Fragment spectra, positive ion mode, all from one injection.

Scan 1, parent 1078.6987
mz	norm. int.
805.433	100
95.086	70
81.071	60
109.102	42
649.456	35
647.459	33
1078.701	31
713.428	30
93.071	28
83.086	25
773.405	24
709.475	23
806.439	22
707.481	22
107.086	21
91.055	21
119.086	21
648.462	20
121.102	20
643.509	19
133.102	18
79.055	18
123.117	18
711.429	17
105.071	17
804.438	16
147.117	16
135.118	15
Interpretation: Fragments with one fitting formula: 135.118 C10H15+, 123.117 C9H15+, 119.086 C9H11+, 109.102 C8H13+, 107.086 C8H11+, 105.071 C8H9+, 95.086 C7H11+, 93.071 C7H9+, 91.055 C7H7+, 83.086 C6H11+, 81.071 C6H9+, 79.055 C6H7+. Possible markers: 91.055 (benzyl or tropylium). No formula scored well. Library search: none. Retention time: 921 s.

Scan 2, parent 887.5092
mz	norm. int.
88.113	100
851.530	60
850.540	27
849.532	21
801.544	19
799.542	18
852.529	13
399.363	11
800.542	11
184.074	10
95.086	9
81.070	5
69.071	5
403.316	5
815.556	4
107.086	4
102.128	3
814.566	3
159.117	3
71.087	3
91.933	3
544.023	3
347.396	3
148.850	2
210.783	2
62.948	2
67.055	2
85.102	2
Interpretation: Fragments with one fitting formula: 95.086 C7H11+, 88.113 C5H14N+, 81.070 C6H9+. No formula scored well. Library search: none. Retention time: 923 s.

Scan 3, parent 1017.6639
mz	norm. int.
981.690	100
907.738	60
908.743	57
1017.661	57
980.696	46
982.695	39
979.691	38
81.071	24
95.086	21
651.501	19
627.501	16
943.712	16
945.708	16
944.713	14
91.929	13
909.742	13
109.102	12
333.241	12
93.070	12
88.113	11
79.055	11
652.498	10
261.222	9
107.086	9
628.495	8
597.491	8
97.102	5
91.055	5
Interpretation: Mass differences fit HCl to 981.690. Fragments with one fitting formula: 107.086 C8H11+, 97.102 C7H13+, 95.086 C7H11+, 93.070 C7H9+, 91.055 C7H7+, 88.113 C5H14N+, 81.071 C6H9+, 79.055 C6H7+. No formula scored well. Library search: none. Retention time: 923 s.

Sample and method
Organism or sample type: Homo sapiens
Instrument: Q-Exactive
Preparation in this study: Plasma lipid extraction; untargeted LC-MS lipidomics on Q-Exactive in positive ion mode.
Material: plasma
Clinical group: normal control
Method: positive mode LC-MS, Q-Exactive
Dataset: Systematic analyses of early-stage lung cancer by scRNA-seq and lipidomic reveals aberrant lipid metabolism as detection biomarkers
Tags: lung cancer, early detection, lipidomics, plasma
